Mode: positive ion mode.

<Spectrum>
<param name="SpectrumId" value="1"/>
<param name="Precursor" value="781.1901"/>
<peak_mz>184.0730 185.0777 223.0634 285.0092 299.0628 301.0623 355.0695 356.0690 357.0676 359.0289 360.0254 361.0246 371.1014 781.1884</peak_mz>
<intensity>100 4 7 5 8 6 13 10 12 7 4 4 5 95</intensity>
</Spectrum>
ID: Likely siloxane background ion. This scan alone may not settle the call. Estimated probability 0.93. tR 10.5 min.

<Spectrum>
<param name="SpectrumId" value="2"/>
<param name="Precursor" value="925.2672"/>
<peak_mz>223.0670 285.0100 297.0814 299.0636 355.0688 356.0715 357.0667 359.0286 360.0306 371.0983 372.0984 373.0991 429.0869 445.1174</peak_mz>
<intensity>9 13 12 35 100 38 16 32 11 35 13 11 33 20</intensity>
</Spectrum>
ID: Likely siloxane background ion. Estimated probability 0.95. tR 11.4 min.

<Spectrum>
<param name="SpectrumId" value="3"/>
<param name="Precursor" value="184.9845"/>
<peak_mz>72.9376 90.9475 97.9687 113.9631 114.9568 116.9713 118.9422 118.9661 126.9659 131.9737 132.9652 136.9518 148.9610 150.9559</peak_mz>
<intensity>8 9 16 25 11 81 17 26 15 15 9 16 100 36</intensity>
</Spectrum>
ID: Likely inorganic or metal-containing ion. Estimated probability 0.80. tR 13.3 min.

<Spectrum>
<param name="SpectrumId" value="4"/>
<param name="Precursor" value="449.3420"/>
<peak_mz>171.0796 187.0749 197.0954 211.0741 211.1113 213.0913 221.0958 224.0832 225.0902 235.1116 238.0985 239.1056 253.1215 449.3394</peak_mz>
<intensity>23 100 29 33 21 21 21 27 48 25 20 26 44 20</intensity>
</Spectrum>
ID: Ion formula probably C31H45O2+. Estimated probability 0.88. tR 10.4 min.
Structure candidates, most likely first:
CC(=CCC1=C(C)C(=O)c2ccccc2C1=O)CCC=C(C)CCCC(C)CCCC(C)C as [M+H]+: 30%
CC1=C(C=CC(C)(O)CCCC(C)CCCC(C)CCCC(C)C)C(=O)c2ccccc2C1=O as [M+H-H2O]+: 4%
none of these: 66%
Assigned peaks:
449.3394 C31H45O2+ (precursor)
253.1215 C17H17O2+
239.1056 C16H15O2+
238.0985 C16H14O2+•
235.1116 C17H15O+
225.0902 C15H13O2+
224.0832 C15H12O2+•
221.0958 C16H13O+
213.0913 C14H13O2+
211.1113 C15H15O+
211.0741 C14H11O2+
197.0954 C14H13O+
187.0749 C12H11O2+
171.0796 C12H11O+

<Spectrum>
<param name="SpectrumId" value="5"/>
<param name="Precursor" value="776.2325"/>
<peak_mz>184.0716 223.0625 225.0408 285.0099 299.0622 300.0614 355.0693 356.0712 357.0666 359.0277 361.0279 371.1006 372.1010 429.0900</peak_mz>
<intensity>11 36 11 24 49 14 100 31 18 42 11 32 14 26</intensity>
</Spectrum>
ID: Likely siloxane background ion. Estimated probability 0.95. tR 10.5 min.

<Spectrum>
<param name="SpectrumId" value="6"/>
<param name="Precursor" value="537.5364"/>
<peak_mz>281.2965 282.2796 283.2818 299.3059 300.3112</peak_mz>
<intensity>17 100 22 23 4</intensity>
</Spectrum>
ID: [M+H]+ of C34H68N2O2; a weak lead is N-[2-(hexadecanoylamino)ethyl]hexadecanamide, CCCCCCCCCCCCCCCC(=O)NCCNC(=O)CCCCCCCCCCCCCCC or something close to it. Estimated probability 0.68. tR 11.9 min.
Structure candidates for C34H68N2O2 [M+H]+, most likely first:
N-[2-(hexadecanoylamino)ethyl]hexadecanamide, CCCCCCCCCCCCCCCC(=O)NCCNC(=O)CCCCCCCCCCCCCCC: 68%
none of these: 32%
Assigned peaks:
299.3059 C18H39N2O+
282.2796 C18H36NO+

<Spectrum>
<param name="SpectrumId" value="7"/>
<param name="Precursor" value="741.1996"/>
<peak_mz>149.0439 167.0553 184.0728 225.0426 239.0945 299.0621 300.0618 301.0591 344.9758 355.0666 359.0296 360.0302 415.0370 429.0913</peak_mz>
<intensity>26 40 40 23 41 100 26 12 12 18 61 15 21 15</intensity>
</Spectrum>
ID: Likely siloxane background ion. Estimated probability 0.95. tR 10.5 min.

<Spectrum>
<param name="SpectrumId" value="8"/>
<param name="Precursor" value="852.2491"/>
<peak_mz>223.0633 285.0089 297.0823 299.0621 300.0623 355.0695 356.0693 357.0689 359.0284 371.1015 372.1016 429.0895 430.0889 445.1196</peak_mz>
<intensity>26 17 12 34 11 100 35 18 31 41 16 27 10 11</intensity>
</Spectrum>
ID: Likely siloxane background ion. Estimated probability 0.95. tR 10.9 min.

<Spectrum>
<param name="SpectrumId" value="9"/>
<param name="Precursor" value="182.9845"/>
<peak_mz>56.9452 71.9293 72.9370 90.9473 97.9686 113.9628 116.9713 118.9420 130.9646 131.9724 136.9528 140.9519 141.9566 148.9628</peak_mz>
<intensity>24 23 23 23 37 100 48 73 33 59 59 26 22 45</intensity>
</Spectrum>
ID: Likely inorganic or metal-containing ion. Estimated probability 0.80. tR 13.3 min.

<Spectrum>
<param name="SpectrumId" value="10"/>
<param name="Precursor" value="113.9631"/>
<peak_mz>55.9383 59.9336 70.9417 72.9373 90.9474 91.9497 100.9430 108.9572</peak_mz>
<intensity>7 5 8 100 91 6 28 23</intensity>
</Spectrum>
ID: Likely inorganic or metal-containing ion. Estimated probability 0.80. tR 13.3 min.

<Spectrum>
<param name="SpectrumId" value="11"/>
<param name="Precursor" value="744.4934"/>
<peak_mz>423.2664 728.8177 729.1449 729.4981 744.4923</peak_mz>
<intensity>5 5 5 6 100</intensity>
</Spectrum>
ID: Ion formula probably C45H66N3O6+. tR 12.6 min.

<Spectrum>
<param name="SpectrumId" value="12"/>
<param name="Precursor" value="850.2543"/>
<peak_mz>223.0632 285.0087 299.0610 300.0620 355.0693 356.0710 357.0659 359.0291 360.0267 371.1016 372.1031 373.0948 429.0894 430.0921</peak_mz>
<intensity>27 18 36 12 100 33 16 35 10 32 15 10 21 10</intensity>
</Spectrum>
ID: Likely siloxane background ion. Estimated probability 0.95. tR 11.0 min.

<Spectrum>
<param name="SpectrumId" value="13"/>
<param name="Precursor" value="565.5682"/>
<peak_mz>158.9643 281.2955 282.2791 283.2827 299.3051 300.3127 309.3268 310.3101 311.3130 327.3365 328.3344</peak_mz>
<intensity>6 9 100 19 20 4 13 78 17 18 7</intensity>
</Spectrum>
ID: [M+H]+ of C36H72N2O2; a weak lead is N-[2-(hexadecanoylamino)ethyl]octadecanamide, CCCCCCCCCCCCCCCCCC(=O)NCCNC(=O)CCCCCCCCCCCCCCC or something close to it. Estimated probability 0.55. tR 13.1 min.
Structure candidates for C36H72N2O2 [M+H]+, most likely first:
N-[2-(hexadecanoylamino)ethyl]octadecanamide, CCCCCCCCCCCCCCCCCC(=O)NCCNC(=O)CCCCCCCCCCCCCCC: 55%
none of these: 45%
Assigned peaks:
327.3365 C20H43N2O+
310.3101 C20H40NO+
309.3268 C20H41N2+
299.3051 C18H39N2O+
282.2791 C18H36NO+
281.2955 C18H37N2+

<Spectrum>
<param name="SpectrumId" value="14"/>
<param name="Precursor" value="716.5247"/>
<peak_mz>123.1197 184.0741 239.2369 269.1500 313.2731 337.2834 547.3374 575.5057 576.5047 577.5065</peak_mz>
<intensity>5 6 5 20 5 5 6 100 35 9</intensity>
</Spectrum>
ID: The ion is C39H75NO8P+. tR 10.0 min.

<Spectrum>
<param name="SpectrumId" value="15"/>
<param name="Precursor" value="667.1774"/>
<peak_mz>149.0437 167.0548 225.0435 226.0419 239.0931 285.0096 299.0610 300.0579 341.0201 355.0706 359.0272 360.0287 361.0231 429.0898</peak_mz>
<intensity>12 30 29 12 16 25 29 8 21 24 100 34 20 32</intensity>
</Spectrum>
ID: Likely siloxane background ion. Estimated probability 0.95. tR 10.0 min.

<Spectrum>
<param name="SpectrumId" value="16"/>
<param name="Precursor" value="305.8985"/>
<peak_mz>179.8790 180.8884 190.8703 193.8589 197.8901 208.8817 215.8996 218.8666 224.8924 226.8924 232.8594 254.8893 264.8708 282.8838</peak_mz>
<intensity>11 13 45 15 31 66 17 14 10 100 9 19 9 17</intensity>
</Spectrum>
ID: Likely inorganic or metal-containing ion. Estimated probability 0.80. tR 13.3 min.

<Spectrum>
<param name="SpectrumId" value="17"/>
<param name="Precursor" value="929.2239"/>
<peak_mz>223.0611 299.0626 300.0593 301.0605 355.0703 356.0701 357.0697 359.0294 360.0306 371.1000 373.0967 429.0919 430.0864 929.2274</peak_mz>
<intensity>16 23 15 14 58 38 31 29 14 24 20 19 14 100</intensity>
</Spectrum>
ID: Likely siloxane background ion. Estimated probability 0.95. tR 11.4 min.

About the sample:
Source given for the study: food metagenome
Mass spectrometer: maXis
Run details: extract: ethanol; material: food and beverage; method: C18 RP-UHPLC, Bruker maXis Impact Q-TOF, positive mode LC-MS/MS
Study: Global Foodomics dataset 3500
